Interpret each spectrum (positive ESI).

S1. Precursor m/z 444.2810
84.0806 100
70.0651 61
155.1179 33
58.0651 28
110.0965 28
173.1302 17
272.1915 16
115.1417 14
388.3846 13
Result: Fragments with one fitting formula: 155.1179 C8H15N2O+, 110.0965 C7H12N+, 84.0806 C5H10N+, 70.0651 C4H8N+, 58.0651 C3H8N+. Possible markers: 84.0806 (lysine or pipecolate immonium), 70.0651 (proline immonium). Candidate ion formulas, none certain: C20H38N5O6+ 0.18. Eluted at 10.9 min. Energy setting: 50.

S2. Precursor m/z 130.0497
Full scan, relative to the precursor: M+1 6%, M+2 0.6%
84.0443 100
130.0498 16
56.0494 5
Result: Mass differences fit CH2O2 to 84.0443. Likely formula C5H7NO3 ([M+H]+, ion C5H8NO3+). Confidence 0.76. Eluted at 11.0 min. Energy setting: 50.
Chance of each structure for C5H7NO3 [M+H]+: Pyroglutamic acid, O=C1CCC(C(=O)O)N1: 17%; 5-hydroxy-2,3-dihydro-1H-pyrrole-2-carboxylic acid, O=C(O)C1CC=C(O)N1: 4%; other: 79%

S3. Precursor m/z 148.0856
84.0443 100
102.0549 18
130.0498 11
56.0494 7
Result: Fragments with one fitting formula: 102.0549 C4H8NO2+, 56.0494 C3H6N+. The spectrum may be mixed. Eluted at 11.0 min. Energy setting: 50.

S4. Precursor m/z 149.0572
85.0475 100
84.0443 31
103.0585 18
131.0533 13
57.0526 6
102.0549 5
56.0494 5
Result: Fragments with one fitting formula: 102.0549 C4H8NO2+, 84.0443 C4H6NO+. Possible markers: 84.0443 (glutamate or glutamine fragment). The spectrum may be mixed. Eluted at 11.0 min. Energy setting: 50.

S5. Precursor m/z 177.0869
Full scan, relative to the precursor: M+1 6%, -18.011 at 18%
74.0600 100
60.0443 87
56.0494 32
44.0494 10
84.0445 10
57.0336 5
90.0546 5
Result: Tentatively H-ser-ala-oh, CC(NC(=O)C(N)CO)C(=O)O or a related isomer (C6H12N2O4, [M+H]+). Confidence 0.58. Eluted at 11.0 min. Energy setting: 50.
Chance of each structure for C6H12N2O4 [M+H]+: H-ser-ala-oh, CC(NC(=O)C(N)CO)C(=O)O: 58%; other: 42%

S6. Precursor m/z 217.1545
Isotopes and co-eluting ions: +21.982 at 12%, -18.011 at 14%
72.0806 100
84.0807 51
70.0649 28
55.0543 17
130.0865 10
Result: Likely formula C10H20N2O3 ([M+H]+, ion C10H21N2O3+). Confidence 0.87. Eluted at 11.0 min. Energy setting: 50.
Chance of each structure for C10H20N2O3 [M+H]+: Valylvaline, CC(C)C(N)C(=O)NC(C(=O)O)C(C)C: 13%; other: 87%

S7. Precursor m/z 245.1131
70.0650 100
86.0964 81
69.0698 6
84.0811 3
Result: Best ion formula, uncertain: C10H17N2O5+. Class: Carboxylic acids and derivatives. Confidence 0.63. The spectrum may be mixed. Eluted at 11.1 min. Energy setting: 50.
Chance of each structure for C10H16N2O5 [M+H]+: Prolylglutamic acid, O=C(O)CCC(NC(=O)C1CCCN1)C(=O)O: 13%; Glu-Pro, NC(CCC(=O)O)C(=O)N1CCCC1C(=O)O: 3%; other: 84%

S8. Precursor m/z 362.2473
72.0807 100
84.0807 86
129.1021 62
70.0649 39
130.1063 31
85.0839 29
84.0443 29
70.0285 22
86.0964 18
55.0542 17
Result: Likely formula C16H32N4O5 ([M+H]+, ion C16H33N4O5+). The selected precursor is its M+1 isotope peak. Confidence 0.88. The spectrum may be mixed. Eluted at 11.1 min. Energy setting: 50.

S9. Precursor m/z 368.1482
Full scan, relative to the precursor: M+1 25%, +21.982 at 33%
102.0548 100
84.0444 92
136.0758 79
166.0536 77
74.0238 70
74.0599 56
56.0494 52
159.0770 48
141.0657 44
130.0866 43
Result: Likely formula C13H25N3O7S ([M+H]+, ion C13H26N3O7S+). Confidence 0.88. Eluted at 11.2 min. Energy setting: 50.
Chance of each structure for C13H25N3O7S [M+H]+: CC(O)C(N)C(=O)NC(C(=O)NC(CCS(C)=O)C(=O)O)C(C)O (in silico): 19%; other: 81%

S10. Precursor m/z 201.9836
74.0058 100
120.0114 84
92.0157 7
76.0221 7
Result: Likely Cysteine-S-sulfate, NC(CSS(=O)(=O)O)C(=O)O (C3H7NO5S2, [M+H]+). Confidence 0.80. Eluted at 11.2 min. Energy setting: 50.
Chance of each structure for C3H7NO5S2 [M+H]+: Cysteine-S-sulfate, NC(CSS(=O)(=O)O)C(=O)O: 80%; other: 20%

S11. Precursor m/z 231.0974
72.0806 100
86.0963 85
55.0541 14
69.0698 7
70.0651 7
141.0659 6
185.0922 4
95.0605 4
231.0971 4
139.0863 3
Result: Best ion formula, uncertain: C9H15N2O5+. Confidence 0.85. The spectrum may be mixed. Eluted at 11.2 min. Energy setting: 50.

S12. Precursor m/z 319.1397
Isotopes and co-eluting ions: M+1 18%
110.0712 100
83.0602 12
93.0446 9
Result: Tentatively histidyltyrosine, NC(Cc1cnc[nH]1)C(=O)NC(Cc1ccc(O)cc1)C(=O)O or a related isomer (C15H18N4O4, [M+H]+). Confidence 0.52. Eluted at 11.2 min. Energy setting: 50.
Chance of each structure for C15H18N4O4 [M+H]+: histidyltyrosine, NC(Cc1cnc[nH]1)C(=O)NC(Cc1ccc(O)cc1)C(=O)O: 34%; other: 66%

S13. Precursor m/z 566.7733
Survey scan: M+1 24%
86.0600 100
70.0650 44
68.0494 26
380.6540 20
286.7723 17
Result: Fragments with one fitting formula: 86.0600 C4H8NO+, 70.0650 C4H8N+, 68.0494 C4H6N+. Possible markers: 70.0650 (proline immonium). Eluted at 11.2 min. Energy setting: 50.

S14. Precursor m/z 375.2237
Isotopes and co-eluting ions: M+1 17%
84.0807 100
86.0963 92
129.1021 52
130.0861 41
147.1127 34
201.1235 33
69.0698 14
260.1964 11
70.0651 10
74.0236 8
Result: Tentatively aspartylisoleucyllysine, CCC(C)C(NC(=O)C(N)CC(=O)O)C(=O)NC(CCCCN)C(=O)O or a related isomer (C16H30N4O6, [M+H]+). Confidence 0.52. Eluted at 11.2 min. Energy setting: 50.
Chance of each structure for C16H30N4O6 [M+H]+: aspartylleucyllysine, CC(C)CC(NC(=O)C(N)CC(=O)O)C(=O)NC(CCCCN)C(=O)O: 10%; aspartylisoleucyllysine, CCC(C)C(NC(=O)C(N)CC(=O)O)C(=O)NC(CCCCN)C(=O)O: 9%; other: 81%

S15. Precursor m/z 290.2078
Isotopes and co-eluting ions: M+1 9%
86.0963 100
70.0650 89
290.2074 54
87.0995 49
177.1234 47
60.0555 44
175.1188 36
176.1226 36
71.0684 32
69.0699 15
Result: Fragments with one fitting formula: 86.0963 C5H12N+, 70.0650 C4H8N+, 69.0699 C5H9+. Possible markers: 86.0963 (leucine or isoleucine immonium), 70.0650 (proline immonium). Eluted at 11.3 min. Energy setting: 50.

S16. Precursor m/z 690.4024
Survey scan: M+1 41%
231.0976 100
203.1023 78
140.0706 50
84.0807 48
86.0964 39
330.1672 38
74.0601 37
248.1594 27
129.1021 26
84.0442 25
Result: Likely formula C30H55N7O11 ([M+H]+, ion C30H56N7O11+). Confidence 0.89. Eluted at 11.3 min. Energy setting: 50.

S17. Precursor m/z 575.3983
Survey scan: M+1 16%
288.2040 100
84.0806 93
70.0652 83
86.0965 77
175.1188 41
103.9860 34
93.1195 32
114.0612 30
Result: Best ion formula, uncertain: C24H51N10O6+. Confidence 0.54. Eluted at 11.3 min. Energy setting: 50.

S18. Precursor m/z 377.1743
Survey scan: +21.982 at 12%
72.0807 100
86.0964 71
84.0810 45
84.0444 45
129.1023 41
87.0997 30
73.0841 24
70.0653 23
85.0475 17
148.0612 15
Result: Likely formula C15H25N3O8 ([M+H]+, ion C15H26N3O8+). The selected precursor is its M+1 isotope peak. Confidence 0.81. Eluted at 11.3 min. Energy setting: 50.

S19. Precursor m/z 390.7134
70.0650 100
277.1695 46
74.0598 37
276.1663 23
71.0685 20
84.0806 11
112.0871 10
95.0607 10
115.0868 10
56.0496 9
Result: Fragments with one fitting formula: 115.0868 C5H11N2O+, 112.0871 C5H10N3+, 95.0607 C5H7N2+, 84.0806 C5H10N+, 74.0598 C3H8NO+, 70.0650 C4H8N+, 56.0496 C3H6N+. Possible markers: 70.0650 (proline immonium). The spectrum may be mixed. Eluted at 11.3 min. Energy setting: 50.

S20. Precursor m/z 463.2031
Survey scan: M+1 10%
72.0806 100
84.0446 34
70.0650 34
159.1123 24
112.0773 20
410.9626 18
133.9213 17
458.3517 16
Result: Likely formula C18H30N4O10 ([M+H]+, ion C18H31N4O10+). This scan alone may not settle the call. Confidence 0.92. Eluted at 11.4 min. Energy setting: 50.

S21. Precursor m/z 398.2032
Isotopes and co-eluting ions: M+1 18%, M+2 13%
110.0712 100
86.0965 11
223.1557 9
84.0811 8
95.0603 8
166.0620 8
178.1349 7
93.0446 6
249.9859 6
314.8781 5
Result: Tentatively CCC(C)C(NC(=O)C(N)Cc1cnc[nH]1)C(=O)NC(CCC(=O)O)C(=O)O or a related isomer (C17H27N5O6, [M+H]+). Confidence 0.52. Eluted at 11.4 min. Energy setting: 50.
Chance of each structure for C17H27N5O6 [M+H]+: CCC(C)C(NC(=O)C(N)Cc1cnc[nH]1)C(=O)NC(CCC(=O)O)C(=O)O: 40%; CC(C)CC(NC(=O)C(N)Cc1cnc[nH]1)C(=O)NC(CCC(=O)O)C(=O)O: 8%; other: 52%

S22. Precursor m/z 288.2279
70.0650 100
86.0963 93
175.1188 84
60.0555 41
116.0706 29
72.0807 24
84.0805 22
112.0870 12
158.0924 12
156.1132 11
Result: Fragments with one fitting formula: 158.0924 C6H12N3O2+, 156.1132 C7H14N3O+, 116.0706 C5H10NO2+, 112.0870 C5H10N3+, 86.0963 C5H12N+, 84.0805 C5H10N+, 72.0807 C4H10N+, 70.0650 C4H8N+. Possible markers: 86.0963 (leucine or isoleucine immonium), 84.0805 (lysine or pipecolate immonium), 70.0650 (proline immonium). The spectrum may be mixed. Eluted at 11.4 min. Energy setting: 50.

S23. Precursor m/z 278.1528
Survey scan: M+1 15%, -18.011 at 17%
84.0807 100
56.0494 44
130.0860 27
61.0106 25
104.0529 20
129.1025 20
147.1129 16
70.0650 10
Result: Tentatively methionyllysine, CSCCC(N)C(=O)NC(CCCCN)C(=O)O or a related isomer (C11H23N3O3S, [M+H]+). Confidence 0.66. Eluted at 11.5 min. Energy setting: 50.
Chance of each structure for C11H23N3O3S [M+H]+: methionyllysine, CSCCC(N)C(=O)NC(CCCCN)C(=O)O: 66%; other: 34%

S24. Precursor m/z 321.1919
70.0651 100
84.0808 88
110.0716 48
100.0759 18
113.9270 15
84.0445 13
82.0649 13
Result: Fragments with one fitting formula: 110.0716 C5H8N3+, 100.0759 C5H10NO+, 84.0808 C5H10N+, 84.0445 C4H6NO+, 82.0649 C5H8N+, 70.0651 C4H8N+. Possible markers: 110.0716 (histidine immonium), 84.0808 (lysine or pipecolate immonium), 70.0651 (proline immonium). Candidate ion formulas, none certain: C16H25N4O3+ 0.78. The first would be C16H24N4O3 as [M+H]+. Eluted at 11.5 min. Energy setting: 50.

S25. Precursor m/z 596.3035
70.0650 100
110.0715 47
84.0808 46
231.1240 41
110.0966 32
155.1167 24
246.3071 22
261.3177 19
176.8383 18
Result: Fragments with one fitting formula: 110.0966 C7H12N+, 110.0715 C5H8N3+, 84.0808 C5H10N+, 70.0650 C4H8N+. Possible markers: 110.0715 (histidine immonium), 84.0808 (lysine or pipecolate immonium), 70.0650 (proline immonium). Eluted at 11.5 min. Energy setting: 50.

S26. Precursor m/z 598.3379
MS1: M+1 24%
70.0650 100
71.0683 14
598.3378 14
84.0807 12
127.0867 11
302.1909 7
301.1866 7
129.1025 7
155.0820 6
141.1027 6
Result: Likely formula C26H44N8O8 ([M+H]+, ion C26H45N8O8+). The selected precursor is its M+1 isotope peak. Confidence 0.93. Eluted at 11.5 min. Energy setting: 50.

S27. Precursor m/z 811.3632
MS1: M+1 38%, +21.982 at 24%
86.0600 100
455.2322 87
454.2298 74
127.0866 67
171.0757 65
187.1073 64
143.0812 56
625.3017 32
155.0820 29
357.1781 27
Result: Best ion formula, uncertain: C34H52N9O14+. The selected precursor is its M+1 isotope peak. Confidence 0.73. Eluted at 11.5 min. Energy setting: 50.

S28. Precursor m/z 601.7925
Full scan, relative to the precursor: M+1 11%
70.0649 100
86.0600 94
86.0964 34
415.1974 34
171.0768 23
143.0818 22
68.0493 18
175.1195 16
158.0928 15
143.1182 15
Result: Fragments with one fitting formula: 171.0768 C7H11N2O3+, 143.1182 C7H15N2O+, 143.0818 C6H11N2O2+, 86.0964 C5H12N+, 86.0600 C4H8NO+, 70.0649 C4H8N+, 68.0493 C4H6N+. Possible markers: 86.0964 (leucine or isoleucine immonium), 70.0649 (proline immonium). Eluted at 11.5 min. Energy setting: 50.

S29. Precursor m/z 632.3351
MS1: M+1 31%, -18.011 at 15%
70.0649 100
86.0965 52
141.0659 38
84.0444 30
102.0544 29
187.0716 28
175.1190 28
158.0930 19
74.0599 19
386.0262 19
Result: Fragments with one fitting formula: 141.0659 C6H9N2O2+, 102.0544 C4H8NO2+, 86.0965 C5H12N+, 84.0444 C4H6NO+, 74.0599 C3H8NO+, 70.0649 C4H8N+. Possible markers: 86.0965 (leucine or isoleucine immonium), 84.0444 (glutamate or glutamine fragment), 70.0649 (proline immonium). Eluted at 11.6 min. Energy setting: 50.

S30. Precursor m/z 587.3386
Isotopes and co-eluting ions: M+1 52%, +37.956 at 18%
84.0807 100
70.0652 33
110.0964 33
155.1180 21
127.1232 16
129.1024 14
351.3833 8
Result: Fragments with one fitting formula: 155.1180 C8H15N2O+, 129.1024 C6H13N2O+, 127.1232 C7H15N2+, 110.0964 C7H12N+, 84.0807 C5H10N+, 70.0652 C4H8N+. Possible markers: 84.0807 (lysine or pipecolate immonium), 70.0652 (proline immonium). Candidate ion formulas, none certain: C36H48N2O3P+ 0.16; C25H51N2O13+ 0.12. Eluted at 11.6 min. Energy setting: 50.

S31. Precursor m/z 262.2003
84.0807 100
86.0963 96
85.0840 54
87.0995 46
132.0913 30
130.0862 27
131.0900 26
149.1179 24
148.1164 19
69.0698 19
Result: Fragments with one fitting formula: 130.0862 C6H12NO2+, 86.0963 C5H12N+, 84.0807 C5H10N+, 69.0698 C5H9+. Possible markers: 86.0963 (leucine or isoleucine immonium), 84.0807 (lysine or pipecolate immonium). The spectrum may be mixed. Eluted at 11.6 min. Energy setting: 50.

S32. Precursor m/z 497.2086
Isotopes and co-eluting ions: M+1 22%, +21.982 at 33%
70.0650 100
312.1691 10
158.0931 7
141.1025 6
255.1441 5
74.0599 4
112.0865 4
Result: Likely formula C9H16N2O6 ([2M+H]+, ion C18H33N4O12+). Class: Carboxylic acids and derivatives. Another ion of the same compound would help confirm this. Confidence 0.86. Eluted at 11.6 min. Energy setting: 50.

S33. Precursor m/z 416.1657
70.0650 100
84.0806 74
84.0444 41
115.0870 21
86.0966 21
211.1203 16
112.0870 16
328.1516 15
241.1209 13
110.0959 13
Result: Fragments with one fitting formula: 112.0870 C5H10N3+, 110.0959 C7H12N+, 86.0966 C5H12N+, 84.0806 C5H10N+, 84.0444 C4H6NO+, 70.0650 C4H8N+. Possible markers: 86.0966 (leucine or isoleucine immonium), 84.0806 (lysine or pipecolate immonium), 84.0444 (glutamate or glutamine fragment). Candidate ion formulas, none certain: C17H26N3O9+ 0.73. The first would be C17H25N3O9 as [M+H]+. The spectrum may be mixed. Eluted at 11.6 min. Energy setting: 50.

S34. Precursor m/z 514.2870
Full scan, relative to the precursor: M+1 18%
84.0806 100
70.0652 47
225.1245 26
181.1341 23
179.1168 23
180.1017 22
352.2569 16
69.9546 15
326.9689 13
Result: Fragments with one fitting formula: 84.0806 C5H10N+, 70.0652 C4H8N+. Possible markers: 84.0806 (lysine or pipecolate immonium), 70.0652 (proline immonium). Eluted at 11.7 min. Energy setting: 50.

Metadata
MS platform: Thermo Orbitrap Exploris 240
Run type: pooled QC
Run details: material: Bacterial cells
Dataset: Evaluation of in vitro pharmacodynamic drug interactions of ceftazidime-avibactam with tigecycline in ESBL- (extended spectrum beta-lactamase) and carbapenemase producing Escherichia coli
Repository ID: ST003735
